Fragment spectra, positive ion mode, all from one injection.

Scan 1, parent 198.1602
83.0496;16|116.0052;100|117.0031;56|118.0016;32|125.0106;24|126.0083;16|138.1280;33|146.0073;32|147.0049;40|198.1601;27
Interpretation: Best ion formula, uncertain: C10H20N3O+. The call may need more than this one scan. Some main peaks are unassigned, so the spectrum may be mixed.

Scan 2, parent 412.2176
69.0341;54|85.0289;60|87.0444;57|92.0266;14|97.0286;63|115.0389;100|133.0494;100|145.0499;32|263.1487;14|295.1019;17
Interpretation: Tentatively CC(C)=CCCOC1OC(COC2OCC(O)(CO)C2O)C(O)C(O)C1O or a related isomer (C17H30O10, [M+NH4]+). Likely class: Fatty Acyls. (p = 0.52).
Peak formulas, by exact mass: m/z 69.0341 C4H5O+; m/z 85.0289 C4H5O2+; m/z 87.0444 C4H7O2+; m/z 92.0266 C6H4O+•; m/z 97.0286 C5H5O2+; m/z 115.0389 C5H7O3+; m/z 133.0494 C5H9O4+; m/z 145.0499 C6H9O4+; m/z 263.1487 C12H23O6+ (C5H11NO4 lost); m/z 295.1019 C11H19O9+ (C6H15NO lost)

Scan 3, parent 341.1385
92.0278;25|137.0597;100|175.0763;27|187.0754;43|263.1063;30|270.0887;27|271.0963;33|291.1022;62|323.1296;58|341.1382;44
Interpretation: Tentatively pinoresinol, COc1cc(C2OCC3C(c4ccc(O)c(OC)c4)OCC23)ccc1O or a related isomer (C20H22O6, [M+H-H2O]+). (p = 0.57).
Peak formulas, by exact mass: m/z 137.0597 C8H9O2+; m/z 175.0763 C11H11O2+ (C9H10O3 lost); m/z 187.0754 C12H11O2+ (C8H10O3 lost); m/z 263.1063 C18H15O2+ (C2H6O3 lost); m/z 270.0887 C16H14O4+•; m/z 271.0963 C16H15O4+ (C4H6O lost); m/z 291.1022 C19H15O3+ (CH6O2 lost); m/z 341.1382 C20H21O5+ precursor
Possible structures for C20H22O6 [M+H-H2O]+ (probability): pinoresinol, COc1cc(C2OCC3C(c4ccc(O)c(OC)c4)OCC23)ccc1O, p=0.21; COc1ccc(C2OCC3C(c4ccc(OC)c(O)c4)OCC23)cc1O, p=0.05; COc1cc(C2c3cc(O)c(OC)cc3CC3C(O)OCC23)ccc1O, p=0.04; not listed, p=0.70

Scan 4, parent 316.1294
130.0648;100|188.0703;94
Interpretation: Best ion formula, uncertain: C16H18N3O4+. (p = 0.78).
Peak formulas, by exact mass: m/z 130.0648 C9H8N+ (C7H10N2O4 lost); m/z 188.0703 C11H10NO2+ (C5H8N2O2 lost)
Possible structures for C16H19N3O5 [M+H-H2O]+ (probability): Golotimod, NC(CCC(=O)NC(Cc1c[nH]c2ccccc12)C(=O)O)C(=O)O, p=0.22; not listed, p=0.78

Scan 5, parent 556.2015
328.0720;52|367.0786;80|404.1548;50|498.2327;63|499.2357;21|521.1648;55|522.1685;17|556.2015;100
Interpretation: Composition C25H34NO13+; not identified further. This scan alone may not settle the call.

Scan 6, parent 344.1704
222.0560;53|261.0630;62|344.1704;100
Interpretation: Composition C16H26NO7+; not identified further. This scan alone may not settle the call. Some main peaks are unassigned, so the spectrum may be mixed.

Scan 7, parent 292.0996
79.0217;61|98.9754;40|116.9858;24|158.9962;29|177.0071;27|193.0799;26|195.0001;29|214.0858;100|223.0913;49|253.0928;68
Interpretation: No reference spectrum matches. No confident formula.

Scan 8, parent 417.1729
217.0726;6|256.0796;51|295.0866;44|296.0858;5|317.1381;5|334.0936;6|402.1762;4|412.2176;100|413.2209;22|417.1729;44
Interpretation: Composition C17H30NaO10+; not identified further. This ion alone may not settle the call. Some main peaks are unassigned, so the spectrum may be mixed.

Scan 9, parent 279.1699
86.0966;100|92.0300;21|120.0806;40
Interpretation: Best ion formula, uncertain: C15H23N2O3+. Likely class: Carboxylic acids and derivatives. (p = 0.69).
Peak formulas, by exact mass: m/z 86.0966 C5H12N+ (C10H11NO3 lost); m/z 120.0806 C8H10N+ (C7H13NO3 lost)
Possible structures for C15H22N2O3 [M+H]+ (probability): tolycaine, CCN(CC)CC(=O)Nc1c(C)cccc1C(=O)OC, p=0.37; H-Leu-Phe-OH, CC(C)CC(N)C(=O)NC(Cc1ccccc1)C(=O)O, p=0.11; not listed, p=0.52

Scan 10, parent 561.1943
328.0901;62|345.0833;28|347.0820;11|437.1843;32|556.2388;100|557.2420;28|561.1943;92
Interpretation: Composition C26H34NaO12+; not identified further. This ion alone may not settle the call.

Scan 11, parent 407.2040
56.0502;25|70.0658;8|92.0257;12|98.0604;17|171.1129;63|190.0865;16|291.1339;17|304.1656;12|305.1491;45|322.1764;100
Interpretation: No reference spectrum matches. Ranked ion formulas (unconfirmed): C18H27N6O5+ (score 0.10, explains 86%). By mass alone: 171.1129 C8H15N2O2+, 98.0604 C5H8NO+.

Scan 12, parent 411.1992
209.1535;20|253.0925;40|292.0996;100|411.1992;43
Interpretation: Composition C19H32NaO8+; not identified further. This ion alone may not settle the call.

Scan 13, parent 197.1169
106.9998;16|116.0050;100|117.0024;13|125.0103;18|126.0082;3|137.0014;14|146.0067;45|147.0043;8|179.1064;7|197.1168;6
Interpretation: Composition C11H17O3+; not identified further. Some main peaks are unassigned, so the spectrum may be mixed.

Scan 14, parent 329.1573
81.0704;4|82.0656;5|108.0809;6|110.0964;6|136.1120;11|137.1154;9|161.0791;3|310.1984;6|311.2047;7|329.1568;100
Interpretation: Composition C19H22NO4+; not identified further. What was isolated is the M+1 isotope of that ion. (p = 0.90).

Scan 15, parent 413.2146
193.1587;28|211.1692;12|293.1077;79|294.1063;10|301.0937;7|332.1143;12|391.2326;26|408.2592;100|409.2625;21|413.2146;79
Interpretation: Composition C19H34NaO8+; not identified further. This ion alone may not settle the call. Some main peaks are unassigned, so the spectrum may be mixed.

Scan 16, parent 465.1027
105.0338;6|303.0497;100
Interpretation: Composition C21H21O12+; not identified further. This scan alone may not settle the call. (p = 0.98).
Peak formulas, by exact mass: m/z 105.0338 C7H5O+; m/z 303.0497 C15H11O7+ (C6H10O5 lost)

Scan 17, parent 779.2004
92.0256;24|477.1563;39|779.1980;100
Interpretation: Best ion formula, uncertain: C33H40NaO20+. This scan alone may not settle the call. (p = 0.71).
Peak formulas, by exact mass: m/z 92.0256 C6H4O+•; m/z 477.1563 C18H30NaO13+; m/z 779.1980 C33H40NaO20+ precursor

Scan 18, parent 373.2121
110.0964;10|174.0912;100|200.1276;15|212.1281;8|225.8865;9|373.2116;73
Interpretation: Best ion formula, uncertain: C21H29N2O4+. (p = 0.52).
Peak formulas, by exact mass: m/z 110.0964 C7H12N+; m/z 174.0912 C11H12NO+ (C10H17NO3 lost); m/z 200.1276 C10H18NO3+ (C11H11NO lost); m/z 212.1281 C11H18NO3+ (C10H11NO lost); m/z 373.2116 C21H29N2O4+ precursor

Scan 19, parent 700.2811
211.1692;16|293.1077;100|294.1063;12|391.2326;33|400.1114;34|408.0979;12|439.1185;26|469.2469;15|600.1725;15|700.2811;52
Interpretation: Composition C32H46NO16+; not identified further. This scan alone may not settle the call.

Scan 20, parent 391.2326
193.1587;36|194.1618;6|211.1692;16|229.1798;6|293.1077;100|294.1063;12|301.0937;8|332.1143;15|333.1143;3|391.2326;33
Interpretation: Composition C19H35O8+; not identified further. This scan alone may not settle the call. Some main peaks are unassigned, so the spectrum may be mixed.

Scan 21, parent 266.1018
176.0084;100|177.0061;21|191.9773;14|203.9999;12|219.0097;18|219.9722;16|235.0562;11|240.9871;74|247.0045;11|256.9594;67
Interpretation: Composition C13H16NO5+; not identified further. This scan alone may not settle the call. Some main peaks are unassigned, so the spectrum may be mixed.

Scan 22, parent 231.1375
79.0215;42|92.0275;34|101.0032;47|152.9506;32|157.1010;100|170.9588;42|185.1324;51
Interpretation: Best ion formula, uncertain: C15H19O2+. Some main peaks are unassigned, so the spectrum may be mixed.

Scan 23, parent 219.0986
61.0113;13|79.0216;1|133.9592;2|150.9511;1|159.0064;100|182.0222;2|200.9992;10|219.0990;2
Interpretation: Likely formula C11H16O3 ([M+Na]+, ion C11H16NaO3+). Some main peaks are unassigned, so the spectrum may be mixed.

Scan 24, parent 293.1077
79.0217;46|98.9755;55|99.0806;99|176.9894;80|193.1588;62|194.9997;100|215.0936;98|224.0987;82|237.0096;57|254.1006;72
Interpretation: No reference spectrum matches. No confident formula.

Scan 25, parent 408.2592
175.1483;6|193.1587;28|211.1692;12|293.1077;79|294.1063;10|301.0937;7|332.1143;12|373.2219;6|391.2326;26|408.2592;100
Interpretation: Composition C19H38NO8+; not identified further. This scan alone may not settle the call.

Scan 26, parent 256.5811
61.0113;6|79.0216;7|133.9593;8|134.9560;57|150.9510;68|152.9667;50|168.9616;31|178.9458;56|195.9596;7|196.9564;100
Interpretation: Reads as inorganic or metal-containing ion. (p = 0.65).

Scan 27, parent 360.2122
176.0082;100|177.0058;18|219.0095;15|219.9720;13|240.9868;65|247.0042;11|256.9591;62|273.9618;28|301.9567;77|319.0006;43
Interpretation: Composition C16H30N3O6+; not identified further. This scan alone may not settle the call. Some main peaks are unassigned, so the spectrum may be mixed.

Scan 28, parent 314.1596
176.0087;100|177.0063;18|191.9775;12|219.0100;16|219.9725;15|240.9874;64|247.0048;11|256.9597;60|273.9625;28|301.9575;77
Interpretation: Composition C15H24NO6+; not identified further. This scan alone may not settle the call. Some main peaks are unassigned, so the spectrum may be mixed.

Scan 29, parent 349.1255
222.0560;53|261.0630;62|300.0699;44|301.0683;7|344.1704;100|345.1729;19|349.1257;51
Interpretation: Composition C16H22NaO7+; not identified further. This ion alone may not settle the call. Some main peaks are unassigned, so the spectrum may be mixed.

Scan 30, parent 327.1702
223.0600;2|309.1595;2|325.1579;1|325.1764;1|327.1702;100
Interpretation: Best ion formula, uncertain: C19H23N2O3+.
